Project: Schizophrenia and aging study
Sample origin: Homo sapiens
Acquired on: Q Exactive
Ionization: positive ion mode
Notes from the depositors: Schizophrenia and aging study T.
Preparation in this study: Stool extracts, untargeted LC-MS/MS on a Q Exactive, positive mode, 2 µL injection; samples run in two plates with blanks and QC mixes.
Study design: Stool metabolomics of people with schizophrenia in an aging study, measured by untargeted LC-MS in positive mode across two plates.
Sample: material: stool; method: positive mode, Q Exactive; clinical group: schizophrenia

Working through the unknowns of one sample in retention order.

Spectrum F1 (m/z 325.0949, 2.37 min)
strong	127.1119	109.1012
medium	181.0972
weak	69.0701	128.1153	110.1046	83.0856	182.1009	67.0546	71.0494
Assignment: Fragments with one fitting formula: 127.1119 C8H15O+, 109.1012 C8H13+, 83.0856 C6H11+, 69.0701 C5H9+, 67.0546 C5H7+. Candidate ion formulas, none certain: C15H18ClN2O4+ (75% of fragment height). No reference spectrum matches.

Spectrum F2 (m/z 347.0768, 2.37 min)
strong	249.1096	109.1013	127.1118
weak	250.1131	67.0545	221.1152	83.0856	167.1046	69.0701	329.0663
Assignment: Fragment formulas: 249.1096 C12H18NaO4+, 109.1013 C8H13+. Likely formula C12H20O8S ([M+Na]+, ion C12H20NaO8S+). Confidence 0.85.

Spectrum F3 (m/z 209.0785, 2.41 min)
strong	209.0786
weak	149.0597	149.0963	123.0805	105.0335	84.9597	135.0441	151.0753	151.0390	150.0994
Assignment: Likely formula C9H14O4 ([M+Na]+, ion C9H14NaO4+). This ion alone may not settle the call. Confidence 0.84.
